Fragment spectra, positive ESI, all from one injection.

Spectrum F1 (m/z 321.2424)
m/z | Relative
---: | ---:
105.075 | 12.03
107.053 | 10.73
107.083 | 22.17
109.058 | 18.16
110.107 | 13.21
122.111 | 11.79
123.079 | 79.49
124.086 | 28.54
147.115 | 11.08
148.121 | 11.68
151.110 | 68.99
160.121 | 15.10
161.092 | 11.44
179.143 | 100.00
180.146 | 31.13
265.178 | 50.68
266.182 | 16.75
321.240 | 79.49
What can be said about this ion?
Composition C20H33O3+; not identified further. tR 602 s.

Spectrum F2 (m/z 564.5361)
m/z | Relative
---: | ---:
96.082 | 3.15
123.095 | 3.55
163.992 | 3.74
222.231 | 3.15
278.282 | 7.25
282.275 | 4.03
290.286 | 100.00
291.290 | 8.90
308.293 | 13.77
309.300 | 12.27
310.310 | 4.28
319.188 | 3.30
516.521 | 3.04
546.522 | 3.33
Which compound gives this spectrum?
A weak lead: Cer 36:2;O2, C36H69NO3, [M+H]+. tR 603 s.
Annotated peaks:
278.282 C19H36N+
290.286 C20H36N+
308.293 C20H38NO+
310.310 C20H40NO+

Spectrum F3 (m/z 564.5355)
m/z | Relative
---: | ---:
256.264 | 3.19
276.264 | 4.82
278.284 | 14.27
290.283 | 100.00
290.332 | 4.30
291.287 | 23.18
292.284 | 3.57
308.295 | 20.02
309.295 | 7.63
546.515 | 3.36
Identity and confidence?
Likely formula C36H69NO3 ([M+H]+, ion C36H70NO3+). A better scan would help confirm this. tR 604 s.
Annotated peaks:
278.284 C19H36N+
290.283 C20H36N+
308.295 C20H38NO+

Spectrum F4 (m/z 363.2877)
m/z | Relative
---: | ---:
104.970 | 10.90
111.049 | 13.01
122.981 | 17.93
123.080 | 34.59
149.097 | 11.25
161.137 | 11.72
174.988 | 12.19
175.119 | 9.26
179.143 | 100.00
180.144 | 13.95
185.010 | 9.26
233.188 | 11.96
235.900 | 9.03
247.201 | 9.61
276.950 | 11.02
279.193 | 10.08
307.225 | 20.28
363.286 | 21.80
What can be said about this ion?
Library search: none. Ranked ion formulas (unconfirmed): C23H39O3+ (score 0.49, explains 44%). Neutral losses: C4H8 to 307.225. tR 607 s.

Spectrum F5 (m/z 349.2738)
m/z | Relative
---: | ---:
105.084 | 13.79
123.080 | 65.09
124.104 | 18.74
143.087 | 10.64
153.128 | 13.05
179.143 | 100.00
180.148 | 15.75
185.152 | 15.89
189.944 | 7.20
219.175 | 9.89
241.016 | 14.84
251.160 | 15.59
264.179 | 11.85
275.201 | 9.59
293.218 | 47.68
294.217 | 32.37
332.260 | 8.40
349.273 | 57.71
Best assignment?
Ion formula probably C22H37O3+. tR 619 s.
Chance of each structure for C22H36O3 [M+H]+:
12,15-Epoxy-13,14-dimethyleicosa-10,12,14-trienoic acid, CCCCCc1oc(C=CCCCCCCCCC(=O)O)c(C)c1C (17%)
CCCC=Cc1oc(CCCCCCCCCCC(=O)O)c(C)c1C (10%)
not listed (73%)
Annotated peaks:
123.080 C8H11O+
143.087 C11H11+
153.128 C10H17O+
179.143 C12H19O+
219.175 C15H23O+
275.201 C18H27O2+ (C4H10O lost)
349.273 C22H37O3+ (precursor)

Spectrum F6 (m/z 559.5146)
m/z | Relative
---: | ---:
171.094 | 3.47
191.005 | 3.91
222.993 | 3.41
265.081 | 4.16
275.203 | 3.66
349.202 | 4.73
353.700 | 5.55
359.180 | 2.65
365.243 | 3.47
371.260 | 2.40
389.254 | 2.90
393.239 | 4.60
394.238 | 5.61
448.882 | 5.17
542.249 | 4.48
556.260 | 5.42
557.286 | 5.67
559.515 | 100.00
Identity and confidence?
Ion formula probably C34H68N2NaO2+. This ion alone may not settle the call. tR 622 s.

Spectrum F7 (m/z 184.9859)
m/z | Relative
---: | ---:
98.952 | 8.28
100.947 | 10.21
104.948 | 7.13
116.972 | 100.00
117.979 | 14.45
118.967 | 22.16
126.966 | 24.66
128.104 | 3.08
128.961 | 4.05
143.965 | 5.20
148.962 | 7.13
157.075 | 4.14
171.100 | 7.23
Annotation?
Reads as inorganic or metal-containing ion. tR 653 s.

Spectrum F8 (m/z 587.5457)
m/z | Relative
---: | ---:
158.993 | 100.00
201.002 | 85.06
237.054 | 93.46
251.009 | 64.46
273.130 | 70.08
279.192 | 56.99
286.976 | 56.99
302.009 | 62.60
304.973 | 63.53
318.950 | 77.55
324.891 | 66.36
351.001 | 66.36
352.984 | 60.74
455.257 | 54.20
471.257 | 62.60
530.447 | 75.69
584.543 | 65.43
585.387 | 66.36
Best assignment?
Ion formula probably C36H72N2NaO2+. This ion alone may not settle the call. tR 684 s.

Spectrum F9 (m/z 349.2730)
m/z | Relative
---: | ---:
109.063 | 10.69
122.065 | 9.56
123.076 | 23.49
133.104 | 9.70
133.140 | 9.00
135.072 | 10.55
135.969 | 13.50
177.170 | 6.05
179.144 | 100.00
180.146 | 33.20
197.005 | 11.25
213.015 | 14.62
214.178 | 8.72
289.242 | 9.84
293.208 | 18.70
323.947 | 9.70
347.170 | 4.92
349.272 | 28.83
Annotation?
Composition C22H37O3+; not identified further. A better scan would help confirm this. Some main peaks are unassigned, so the spectrum may be mixed. tR 698 s.

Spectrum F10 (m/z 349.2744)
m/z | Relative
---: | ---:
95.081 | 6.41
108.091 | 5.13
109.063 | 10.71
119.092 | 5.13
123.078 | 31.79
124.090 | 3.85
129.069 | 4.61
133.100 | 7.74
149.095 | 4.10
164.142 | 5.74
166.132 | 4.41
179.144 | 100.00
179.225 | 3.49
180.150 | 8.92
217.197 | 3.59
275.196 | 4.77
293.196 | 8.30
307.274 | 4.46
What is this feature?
Likely formula C22H36O3 ([M+H]+, ion C22H37O3+). A better scan would help confirm this. tR 699 s.
Chance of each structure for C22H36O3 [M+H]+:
12,15-Epoxy-13,14-dimethyleicosa-10,12,14-trienoic acid, CCCCCc1oc(C=CCCCCCCCCC(=O)O)c(C)c1C (34%)
not listed (66%)
Annotated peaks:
133.100 C10H13+
149.095 C10H13O+
179.144 C12H19O+

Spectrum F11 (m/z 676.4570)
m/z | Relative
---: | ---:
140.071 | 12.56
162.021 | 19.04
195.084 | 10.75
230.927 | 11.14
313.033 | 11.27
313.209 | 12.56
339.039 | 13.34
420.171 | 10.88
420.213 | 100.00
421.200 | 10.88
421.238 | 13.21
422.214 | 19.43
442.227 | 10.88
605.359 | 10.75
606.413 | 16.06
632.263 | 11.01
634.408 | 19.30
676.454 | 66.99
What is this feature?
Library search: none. No formula scored well. Neutral losses: C3H6 to 634.408. tR 726 s.

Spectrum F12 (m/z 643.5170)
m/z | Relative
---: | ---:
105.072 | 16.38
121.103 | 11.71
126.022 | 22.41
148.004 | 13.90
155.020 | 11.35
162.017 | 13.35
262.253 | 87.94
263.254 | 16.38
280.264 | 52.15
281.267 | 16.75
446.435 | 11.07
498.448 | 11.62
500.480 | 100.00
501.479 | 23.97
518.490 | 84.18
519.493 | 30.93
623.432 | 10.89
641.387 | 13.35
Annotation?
Ion formula probably C36H72N2O5P+. tR 733 s.
Annotated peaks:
262.253 C18H32N+
280.264 C18H34NO+
446.435 C30H56NO+
518.490 C34H64NO2+

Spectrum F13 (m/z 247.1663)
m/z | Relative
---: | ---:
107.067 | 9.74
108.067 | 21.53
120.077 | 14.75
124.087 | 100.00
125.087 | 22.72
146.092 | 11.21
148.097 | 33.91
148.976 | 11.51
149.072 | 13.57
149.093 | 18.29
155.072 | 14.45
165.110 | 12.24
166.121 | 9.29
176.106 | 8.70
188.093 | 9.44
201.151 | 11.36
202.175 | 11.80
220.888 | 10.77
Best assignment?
Composition C12H19N6+; not identified further. A better scan would help confirm this. tR 738 s.

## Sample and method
Organism: Oculina patagonica
Mass spectrometer: maXis
Sample: method: C18 reversed phase, ESI positive, maXis Q-TOF; treatment: coral with the two vibrios in separate membranes; material: coral tissue; setting: 28 °C
Title: Metabolomes from O. patagonica - V. mediterranei - V. coralliilyticus co-cultures
Repository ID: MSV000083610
